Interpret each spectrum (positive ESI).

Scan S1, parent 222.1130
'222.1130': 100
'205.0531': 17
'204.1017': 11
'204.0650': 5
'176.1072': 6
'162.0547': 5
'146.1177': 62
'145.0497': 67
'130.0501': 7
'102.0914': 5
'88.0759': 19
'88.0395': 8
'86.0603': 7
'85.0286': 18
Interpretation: Tentative composition C12H16NO3+. Elutes at 69 s.

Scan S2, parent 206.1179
'206.1173': 100 [C12H16NO2+ (precursor)]
'188.1057': 4
'188.0698': 1
'178.0860': 2 [C10H12NO2+]
'162.1026': 2
'162.0553': 3 [C9H8NO2+]
'160.1120': 5 [C11H14N+]
'160.0755': 2 [C10H10NO+]
'160.0414': 1
'146.0600': 3 [C9H8NO+]
'130.1228': 6
'111.0442': 2 [C6H7O2+]
'107.0606': 4
'95.0603': 2
Interpretation: Ion C12H16NO2+, likely [M+H]+ of C12H15NO2; structure open. (p = 0.82). Elutes at 69 s.

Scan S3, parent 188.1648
'188.1648': 100 [C10H22NO2+ (precursor)]
'170.1174': 3
'170.0807': 4
'165.0448': 3
'142.1229': 8 [C8H16NO+]
'142.0865': 5
'128.0708': 6
'124.0758': 3
'111.0443': 2
'106.0864': 51 [C4H12NO2+]
'100.0758': 2 [C5H10NO+]
'88.0759': 18 [C4H10NO+]
'86.0603': 3 [C4H8NO+]
'83.0858': 6 [C6H11+]
Interpretation: [M+H]+ of C10H21NO2; best candidate, uncertain: Cyclohexyldiethanolamine, OCCN(CCO)C1CCCCC1. Class: Organonitrogen compounds. (p = 0.66). Elutes at 70 s.
Structure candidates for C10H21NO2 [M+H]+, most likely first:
Cyclohexyldiethanolamine, OCCN(CCO)C1CCCCC1, p=66%
other, p=34%

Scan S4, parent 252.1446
'252.1447': 100 [C10H22NO6+ (precursor)]
'234.1105': 10
'234.0741': 7
'206.1164': 8
'193.0974': 9
'166.0863': 9 [C9H12NO2+]
'152.0706': 14 [C8H10NO2+]
'146.0816': 7 [C6H12NO3+]
'136.0620': 26
'117.0547': 8 [C5H9O3+]
'103.0391': 7 [C4H7O3+]
'101.0598': 7 [C5H9O2+]
'88.0759': 16 [C4H10NO+]
'87.0443': 10 [C4H7O2+]
Interpretation: Tentative composition C10H22NO6+. This ion alone may not settle the call. (p = 0.84). Elutes at 70 s.

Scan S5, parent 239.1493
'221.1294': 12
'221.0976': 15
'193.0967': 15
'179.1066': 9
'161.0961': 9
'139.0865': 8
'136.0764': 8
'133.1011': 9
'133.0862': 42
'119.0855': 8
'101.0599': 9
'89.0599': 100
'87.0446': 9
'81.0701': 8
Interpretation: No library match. Candidate ion formulas, none certain: C10H23O6+ (51% of fragment height). Small ions: 139.0865 C7H11N2O+, 89.0599 C4H9O2+. Possible markers: 89.0599 (polyethylene glycol unit). Elutes at 71 s.

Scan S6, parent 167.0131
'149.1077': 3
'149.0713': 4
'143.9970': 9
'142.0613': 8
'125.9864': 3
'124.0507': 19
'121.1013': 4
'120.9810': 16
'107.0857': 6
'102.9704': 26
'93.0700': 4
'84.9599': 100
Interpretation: Likely inorganic or metal-containing ion. A better scan would help confirm this. (p = 0.78). Elutes at 72 s.

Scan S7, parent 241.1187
'241.1191': 100 [C11H17N2O4+ (precursor)]
'223.1097': 15
'196.1260': 10
'195.1117': 7
'181.0983': 11 [C9H13N2O2+]
'163.1113': 4
'149.0967': 3 [C10H13O+]
'145.1019': 4
'123.0807': 4 [C8H11O+]
'121.1016': 4 [C9H13+]
'107.0856': 4 [C8H11+]
'93.0700': 4 [C7H9+]
'89.0601': 6 [C4H9O2+]
'84.0811': 8 [C5H10N+]
Interpretation: Ion C11H17N2O4+, likely [M+H]+ of C11H16N2O4; structure open. A better scan would help confirm this. (p = 0.93). Elutes at 72 s.

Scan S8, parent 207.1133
'207.1128': 100 [C11H15N2O2+ (precursor)]
'189.1035': 17
'189.0560': 13
'161.0962': 6
'147.1171': 5
'147.0809': 16 [C10H11O+]
'146.0605': 5 [C9H8NO+]
'133.1014': 4
'119.0858': 6 [C9H11+]
'117.0699': 5 [C9H9+]
'106.0654': 7 [C7H8N+]
'91.0545': 5 [C7H7+]
'89.0599': 9
'81.0337': 12 [C5H5O+]
Interpretation: Ion C11H15N2O2+, likely [M+H]+ of C11H14N2O2; structure open. (p = 0.76). Elutes at 73 s.

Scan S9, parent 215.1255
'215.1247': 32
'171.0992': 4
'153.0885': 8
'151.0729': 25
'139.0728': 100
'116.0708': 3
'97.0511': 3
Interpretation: [M+H]+ of C7H14N6O2; a weak lead is 2-N,4-N-bis(methoxymethyl)-1,3,5-triazine-2,4,6-triamine, COCNc1nc(N)nc(NCOC)n1 or something close to it. (p = 0.51). Elutes at 74 s.
Structure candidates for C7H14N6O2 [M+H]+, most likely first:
2-N,2-N-bis(methoxymethyl)-1,3,5-triazine-2,4,6-triamine, COCN(COC)c1nc(N)nc(N)n1, p=30%
2-N,4-N-bis(methoxymethyl)-1,3,5-triazine-2,4,6-triamine, COCNc1nc(N)nc(NCOC)n1, p=30%
other, p=40%

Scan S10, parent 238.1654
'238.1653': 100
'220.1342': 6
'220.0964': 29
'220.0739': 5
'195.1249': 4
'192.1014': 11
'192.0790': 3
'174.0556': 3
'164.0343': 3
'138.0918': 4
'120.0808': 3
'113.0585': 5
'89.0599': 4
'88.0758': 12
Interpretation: Tentative composition C10H24NO5+. Elutes at 75 s.

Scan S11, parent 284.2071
'266.1400': 31
'239.1492': 100 [C10H23O6+]
'238.1201': 11
'231.0863': 18
'199.1441': 22
'177.1124': 13
'152.0567': 13
'145.0499': 36 [C6H9O4+]
'133.0860': 59
'117.0547': 13 [C5H9O3+]
'116.0707': 13
'89.0598': 67 [C4H9O2+]
'87.0442': 31 [C4H7O2+]
'84.0810': 17
Interpretation: Ion C12H30NO6+, likely [M+NH4]+ of C12H26O6; structure open. Class: Organooxygen compounds. A better scan would help confirm this. (p = 0.86). Elutes at 75 s.
Structure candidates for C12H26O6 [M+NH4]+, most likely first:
3,6,9,12,15-Pentaoxaheptadecan-1-ol, CCOCCOCCOCCOCCOCCO, p=49%
other, p=51%

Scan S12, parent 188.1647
'188.1647': 100 [C10H22NO2+ (precursor)]
'170.1177': 3
'170.0813': 3
'165.0443': 2
'142.1228': 3 [C8H16NO+]
'142.0864': 4
'128.0708': 4
'124.0758': 3
'109.1014': 3 [C8H13+]
'106.0864': 52 [C4H12NO2+]
'100.0759': 2 [C5H10NO+]
'88.0758': 19 [C4H10NO+]
'86.0602': 2
'83.0857': 6 [C6H11+]
Interpretation: [M+H]+ of C10H21NO2; best candidate, uncertain: Cyclohexyldiethanolamine, OCCN(CCO)C1CCCCC1. Class: Organonitrogen compounds. (p = 0.67). Elutes at 76 s.
Structure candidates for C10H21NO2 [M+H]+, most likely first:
Cyclohexyldiethanolamine, OCCN(CCO)C1CCCCC1, p=67%
other, p=33%

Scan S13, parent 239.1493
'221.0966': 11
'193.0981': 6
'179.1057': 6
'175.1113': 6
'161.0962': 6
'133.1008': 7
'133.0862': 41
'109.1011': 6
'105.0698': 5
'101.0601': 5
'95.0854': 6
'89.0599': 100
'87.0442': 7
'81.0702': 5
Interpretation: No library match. Candidate ion formulas, none certain: C10H23O6+ (59% of fragment height). If right, neutral C10H22O6, [M+H]+. Under C10H23O6+: fragments: 109.1011 C8H13+, 105.0698 C8H9+, 101.0601 C5H9O2+, 95.0854 C7H11+, 89.0599 C4H9O2+, 87.0442 C4H7O2+, 81.0702 C6H9+. Elutes at 77 s.

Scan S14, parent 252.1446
'252.1449': 100 [C10H22NO6+ (precursor)]
'234.1114': 11
'234.0757': 5
'206.1161': 6
'193.0972': 5
'166.0864': 8 [C9H12NO2+]
'152.0707': 7 [C8H10NO2+]
'146.0814': 11 [C6H12NO3+]
'136.0621': 18
'117.0549': 8 [C5H9O3+]
'103.0391': 5 [C4H7O3+]
'101.0598': 6 [C5H9O2+]
'88.0759': 13 [C4H10NO+]
'87.0443': 7 [C4H7O2+]
Interpretation: Tentative composition C10H22NO6+. This ion alone may not settle the call. (p = 0.86). Elutes at 77 s.

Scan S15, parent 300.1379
'283.1758': 10
'256.1483': 13 [C12H22N3OS+]
'211.0905': 18 [C10H15N2OS+]
'170.0637': 25 [C8H12NOS+]
'153.0371': 16 [C8H9OS+]
'138.0916': 8 [C8H12NO+]
'133.0861': 14
'125.0057': 28 [C6H5OS+]
'124.0759': 46 [C7H10NO+]
'117.0483': 100 [C4H9N2S+]
'95.0493': 8 [C6H7O+]
'89.0599': 24
'88.0217': 29 [C3H6NS+]
'85.0762': 48 [C4H9N2+]
Interpretation: Ion C13H22N3O3S+, likely [M+H]+ of C13H21N3O3S; structure open. (p = 0.86). Elutes at 78 s.

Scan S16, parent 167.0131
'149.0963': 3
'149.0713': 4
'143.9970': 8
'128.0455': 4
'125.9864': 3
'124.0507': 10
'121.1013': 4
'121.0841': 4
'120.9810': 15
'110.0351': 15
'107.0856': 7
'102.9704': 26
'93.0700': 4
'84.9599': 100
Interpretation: Likely inorganic or metal-containing ion. (p = 0.80). Elutes at 78 s.

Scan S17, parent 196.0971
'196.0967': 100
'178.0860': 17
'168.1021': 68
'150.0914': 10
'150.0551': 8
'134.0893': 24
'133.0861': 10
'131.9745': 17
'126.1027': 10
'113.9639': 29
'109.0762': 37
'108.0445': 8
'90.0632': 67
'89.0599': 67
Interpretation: Tentative composition C10H14NO3+. Elutes at 79 s.

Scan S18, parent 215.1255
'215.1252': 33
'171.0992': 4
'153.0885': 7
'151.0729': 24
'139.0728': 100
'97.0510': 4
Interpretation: [M+H]+ of C7H14N6O2; a weak lead is 2-N,4-N-bis(methoxymethyl)-1,3,5-triazine-2,4,6-triamine, COCNc1nc(N)nc(NCOC)n1 or something close to it. (p = 0.51). Elutes at 80 s.
Structure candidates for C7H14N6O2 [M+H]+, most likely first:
2-N,2-N-bis(methoxymethyl)-1,3,5-triazine-2,4,6-triamine, COCN(COC)c1nc(N)nc(N)n1, p=30%
2-N,4-N-bis(methoxymethyl)-1,3,5-triazine-2,4,6-triamine, COCNc1nc(N)nc(NCOC)n1, p=30%
other, p=40%

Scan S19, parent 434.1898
'434.1906': 100 [C17H32N5O4S2+ (precursor)]
'416.1812': 6
'392.1811': 5
'374.1682': 3 [C15H28N5O2S2+]
'323.1580': 12 [C12H27N4O2S2+]
'306.1322': 5
'272.1435': 3 [C12H22N3O2S+]
'257.1983': 4 [C12H25N4O2+]
'235.0576': 3
'201.0696': 16
'169.0973': 22 [C8H13N2O2+]
'127.0868': 10 [C6H11N2O+]
'112.0395': 3 [C5H6NO2+]
'84.0811': 5 [C5H10N+]
Interpretation: Ion C17H32N5O4S2+, likely [M+H]+ of C17H31N5O4S2; structure open. Class: Carboxylic acids and derivatives. (p = 0.84). Elutes at 80 s.

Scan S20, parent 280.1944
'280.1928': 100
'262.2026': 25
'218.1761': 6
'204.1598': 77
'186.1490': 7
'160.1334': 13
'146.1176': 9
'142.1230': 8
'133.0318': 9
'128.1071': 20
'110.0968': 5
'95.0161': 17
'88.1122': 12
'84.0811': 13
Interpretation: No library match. No formula scored well. Small ions: 160.1334 C8H18NO2+, 146.1176 C7H16NO2+, 88.1122 C5H14N+. Elutes at 81 s.

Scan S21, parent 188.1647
'188.1647': 100 [C10H22NO2+ (precursor)]
'170.1173': 2
'170.0813': 5
'152.1070': 2
'142.0863': 6
'128.0708': 4
'124.0760': 3
'109.1012': 3 [C8H13+]
'106.0864': 56 [C4H12NO2+]
'88.0758': 18 [C4H10NO+]
'84.0446': 2
'83.0858': 6 [C6H11+]
Interpretation: [M+H]+ of C10H21NO2; best candidate, uncertain: Cyclohexyldiethanolamine, OCCN(CCO)C1CCCCC1. Class: Organonitrogen compounds. (p = 0.67). Elutes at 83 s.
Structure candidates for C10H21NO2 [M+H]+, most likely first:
Cyclohexyldiethanolamine, OCCN(CCO)C1CCCCC1, p=67%
other, p=33%

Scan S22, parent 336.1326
'239.1493': 100 [C10H23O6+]
'177.1127': 7 [C8H17O4+]
'151.0967': 4
'133.0861': 40
'89.0599': 48 [C4H9O2+]
Interpretation: [M+NH4]+ of C10H22O9S; best candidate, uncertain: O=S(=O)(O)OCCOCCOCCOCCOCCO. (p = 0.69). Elutes at 84 s.
Structure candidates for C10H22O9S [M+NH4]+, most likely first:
O=S(=O)(O)OCCOCCOCCOCCOCCO, p=69%
other, p=31%

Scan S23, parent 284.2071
'266.1401': 7
'239.1493': 100 [C10H23O6+]
'199.1447': 17
'191.0549': 8
'177.1123': 8
'133.0861': 52
'133.0498': 10 [C5H9O4+]
'117.0547': 7 [C5H9O3+]
'116.0709': 10
'115.0394': 12 [C5H7O3+]
'89.0599': 62 [C4H9O2+]
'87.0443': 7 [C4H7O2+]
'86.0603': 7
'84.0811': 9
Interpretation: Ion C12H30NO6+, likely [M+NH4]+ of C12H26O6; structure open. Class: Organooxygen compounds. (p = 0.84). Elutes at 87 s.
Structure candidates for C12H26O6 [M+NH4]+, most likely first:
3,6,9,12,15-Pentaoxaheptadecan-1-ol, CCOCCOCCOCCOCCOCCO, p=41%
other, p=59%

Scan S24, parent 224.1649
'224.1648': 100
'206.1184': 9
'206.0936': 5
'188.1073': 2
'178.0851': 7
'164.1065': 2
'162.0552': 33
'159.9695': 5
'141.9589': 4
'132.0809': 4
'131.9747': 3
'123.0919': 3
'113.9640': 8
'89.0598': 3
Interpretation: Tentative composition C13H22NO2+. This spectrum alone may not be enough to confirm it. Elutes at 88 s.

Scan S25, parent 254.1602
'236.1637': 19
'236.1260': 27
'236.0936': 22
'236.0534': 15
'209.1025': 100 [C8H17O6+]
'198.0874': 22
'191.0919': 40 [C8H15O5+]
'163.0968': 95 [C7H15O4+]
'131.0707': 14 [C6H11O3+]
'117.0548': 21 [C5H9O3+]
'103.0755': 23 [C5H11O2+]
'103.0391': 48 [C4H7O3+]
'89.0599': 24 [C4H9O2+]
'87.0443': 91 [C4H7O2+]
Interpretation: Ion C10H24NO6+, likely [M+NH4]+ of C10H20O6; structure open. (p = 0.77). Elutes at 89 s.

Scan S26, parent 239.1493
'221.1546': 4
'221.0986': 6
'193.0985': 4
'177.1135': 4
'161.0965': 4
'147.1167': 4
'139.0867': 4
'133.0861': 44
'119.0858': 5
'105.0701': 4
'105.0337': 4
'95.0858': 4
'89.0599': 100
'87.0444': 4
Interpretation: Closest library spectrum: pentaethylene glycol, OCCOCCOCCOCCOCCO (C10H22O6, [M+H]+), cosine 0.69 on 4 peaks; too weak to name it. Candidate ion formulas, none certain: C10H23O6+ (62% of fragment height). If right, neutral C10H22O6, [M+H]+. Under C10H23O6+: main product ions: 119.0858 C9H11+, 95.0858 C7H11+, 89.0599 C4H9O2+, 87.0444 C4H7O2+. Elutes at 89 s.

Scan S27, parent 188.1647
'188.1648': 100 [C10H22NO2+ (precursor)]
'170.1181': 3
'170.0814': 5
'142.0866': 6
'128.0708': 3
'124.0759': 2
'109.1014': 3 [C8H13+]
'106.0865': 52 [C4H12NO2+]
'100.0758': 2 [C5H10NO+]
'88.0759': 19 [C4H10NO+]
'83.0858': 7 [C6H11+]
Interpretation: [M+H]+ of C10H21NO2; best candidate, uncertain: Cyclohexyldiethanolamine, OCCN(CCO)C1CCCCC1. Class: Organonitrogen compounds. (p = 0.67). Elutes at 90 s.
Structure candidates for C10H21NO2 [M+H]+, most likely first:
Cyclohexyldiethanolamine, OCCN(CCO)C1CCCCC1, p=67%
other, p=33%

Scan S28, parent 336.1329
'239.1493': 100 [C10H23O6+]
'177.1125': 6 [C8H17O4+]
'151.0967': 4
'133.0861': 41
'89.0599': 48 [C4H9O2+]
Interpretation: [M+NH4]+ of C10H22O9S; best candidate, uncertain: O=S(=O)(O)OCCOCCOCCOCCOCCO. (p = 0.69). Elutes at 92 s.
Structure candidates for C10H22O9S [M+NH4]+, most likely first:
O=S(=O)(O)OCCOCCOCCOCCOCCO, p=69%
other, p=31%

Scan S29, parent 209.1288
'209.1287': 62 [C11H17N2O2+ (precursor)]
'192.0656': 5
'191.1190': 7 [C11H15N2O+]
'163.0969': 37
'146.0603': 5 [C9H8NO+]
'133.0861': 6
'131.0705': 4
'107.0704': 7
'103.0755': 23 [C5H11O2+]
'103.0391': 100
'94.0652': 6 [C6H8N+]
'89.0598': 36
'87.0442': 85 [C4H7O2+]
'77.0600': 11 [C3H9O2+]
Interpretation: Tentative composition C11H17N2O2+. (p = 0.72). Elutes at 92 s.

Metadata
Source given for the study: environmental samples
MS platform: Q Exactive
Material: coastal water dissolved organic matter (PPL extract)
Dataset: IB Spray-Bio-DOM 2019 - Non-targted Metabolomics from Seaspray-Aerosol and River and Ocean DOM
